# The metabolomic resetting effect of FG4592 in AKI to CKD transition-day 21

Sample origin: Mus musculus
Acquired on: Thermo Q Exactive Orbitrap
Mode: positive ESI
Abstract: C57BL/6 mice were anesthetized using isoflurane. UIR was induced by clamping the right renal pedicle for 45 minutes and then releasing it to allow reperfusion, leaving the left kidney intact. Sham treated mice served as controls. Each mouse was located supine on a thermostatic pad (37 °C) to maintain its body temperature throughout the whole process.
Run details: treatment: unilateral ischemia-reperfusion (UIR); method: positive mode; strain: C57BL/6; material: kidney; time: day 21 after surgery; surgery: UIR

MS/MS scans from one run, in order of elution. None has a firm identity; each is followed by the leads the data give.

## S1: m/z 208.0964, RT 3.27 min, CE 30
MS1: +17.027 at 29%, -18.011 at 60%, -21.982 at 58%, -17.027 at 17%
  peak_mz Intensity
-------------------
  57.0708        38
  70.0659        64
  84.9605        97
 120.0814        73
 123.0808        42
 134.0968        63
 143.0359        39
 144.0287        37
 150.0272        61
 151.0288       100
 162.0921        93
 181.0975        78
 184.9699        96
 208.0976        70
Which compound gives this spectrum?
Composition C11H14NO3+; not identified further.
Fragment ions: 208.0976 = C11H14NO3+ (precursor) | 162.0921 = C10H12NO+ | 143.0359 = C9H5NO+• | 134.0968 = C9H12N+ | 123.0808 = C8H11O+ | 120.0814 = C8H10N+ | 70.0659 = C4H8N+ | 57.0708 = C4H9+

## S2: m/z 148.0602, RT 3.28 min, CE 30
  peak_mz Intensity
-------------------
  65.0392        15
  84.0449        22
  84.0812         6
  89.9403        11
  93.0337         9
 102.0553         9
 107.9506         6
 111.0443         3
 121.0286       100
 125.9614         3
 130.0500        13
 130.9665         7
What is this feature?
Composition C5H10NO4+; not identified further. May be an in-source fragment. Much of the strong signal is not assigned to this ion. The spectrum may be mixed.

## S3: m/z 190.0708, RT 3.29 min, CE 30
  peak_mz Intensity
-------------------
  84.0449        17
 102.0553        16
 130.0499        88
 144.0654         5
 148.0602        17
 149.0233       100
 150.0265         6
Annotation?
Composition C7H12NO5+; not identified further. The spectrum may be mixed.
Fragment ions: 148.0602 = C5H10NO4+ | 144.0654 = C6H10NO3+ | 130.0499 = C5H8NO3+ | 102.0553 = C4H8NO2+ | 84.0449 = C4H6NO+

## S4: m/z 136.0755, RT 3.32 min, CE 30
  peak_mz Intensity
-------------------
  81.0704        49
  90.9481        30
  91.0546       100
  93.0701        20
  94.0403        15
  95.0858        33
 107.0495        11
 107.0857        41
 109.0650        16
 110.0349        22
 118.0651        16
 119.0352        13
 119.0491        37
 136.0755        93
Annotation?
Composition C8H10NO+; not identified further. A better scan would help confirm this. The spectrum may be mixed.
Fragment ions: 136.0755 = C8H10NO+ (precursor) | 119.0491 = C8H7O+ | 118.0651 = C8H8N+ | 109.0650 = C7H9O+ | 107.0495 = C7H7O+ | 93.0701 = C7H9+ | 91.0546 = C7H7+ | 81.0704 = C6H9+

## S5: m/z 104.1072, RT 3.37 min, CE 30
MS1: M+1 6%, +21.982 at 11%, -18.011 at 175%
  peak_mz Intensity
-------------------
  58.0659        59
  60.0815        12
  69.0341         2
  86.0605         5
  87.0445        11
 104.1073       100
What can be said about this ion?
Best structure, with high confidence: Choline, C[N+](C)(C)CCO (C5H14NO, [M]+). A better scan would help confirm this.
Fragment ions: 104.1073 = C5H14NO+ (precursor) | 60.0815 = C3H10N+ protonated trimethylamine | 58.0659 = C3H8N+ dimethyliminium
Structure candidates for C5H14NO [M]+, most likely first: Choline, C[N+](C)(C)CCO: 0.91 | something else: 0.09

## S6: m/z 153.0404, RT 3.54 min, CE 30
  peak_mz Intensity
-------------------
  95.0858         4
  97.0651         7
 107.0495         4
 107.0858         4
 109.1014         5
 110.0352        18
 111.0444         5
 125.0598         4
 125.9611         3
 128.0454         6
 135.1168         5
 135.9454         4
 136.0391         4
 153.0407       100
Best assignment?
Best ion formula, uncertain: C5H5N4O2+. The spectrum may be mixed.

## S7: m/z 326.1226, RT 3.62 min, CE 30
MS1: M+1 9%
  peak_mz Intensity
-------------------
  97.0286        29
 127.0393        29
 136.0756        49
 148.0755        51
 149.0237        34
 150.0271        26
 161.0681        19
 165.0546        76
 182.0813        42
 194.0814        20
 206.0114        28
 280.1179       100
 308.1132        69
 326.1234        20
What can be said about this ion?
Tentatively N-Fructosyl tyrosine, O=C(O)C(Cc1ccc(O)cc1)NCC1(O)OC(CO)C(O)C1O or a related isomer (C15H21NO8, [M+H-H2O]+). Class: Carboxylic acids and derivatives.
Fragment ions: 326.1234 = C15H20NO7+ (precursor) | 308.1132 = C15H18NO6+ | 280.1179 = C14H18NO5+ | 194.0814 = C10H12NO3+ | 182.0813 = C9H12NO3+ | 165.0546 = C9H9O3+ | 149.0237 = C8H5O3+ | 148.0755 = C9H10NO+ | 136.0756 = C8H10NO+ | 127.0393 = C6H7O3+ | 97.0286 = C5H5O2+
Structure candidates for C15H21NO8 [M+H-H2O]+, most likely first: N-Fructosyl tyrosine, O=C(O)C(Cc1ccc(O)cc1)NCC1(O)OC(CO)C(O)C1O: 0.24 | N-(1-deoxy-fructopyranos-1-yl)-tyrosine betaine, O=C(O)C(Cc1ccc(O)cc1)NCC1(O)OCC(O)C(O)C1O: 0.12 | O=C(O)C(Cc1ccc(O)cc1)NCC(=O)C(O)C(O)C(O)CO: 0.08 | O=C(O)C(Cc1ccc(O)cc1)NC1(CO)OC(CO)C(O)C1O: 0.07 | something else: 0.49

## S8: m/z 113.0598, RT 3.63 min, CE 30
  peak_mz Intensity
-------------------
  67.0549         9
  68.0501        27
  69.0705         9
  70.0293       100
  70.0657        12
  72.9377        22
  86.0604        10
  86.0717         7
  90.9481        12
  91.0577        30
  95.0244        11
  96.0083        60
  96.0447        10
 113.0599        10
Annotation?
By mass alone: 70.0293 C3H4NO+, 69.0705 C5H9+, 68.0501 C4H6N+, 67.0549 C5H7+. The spectrum may be mixed.
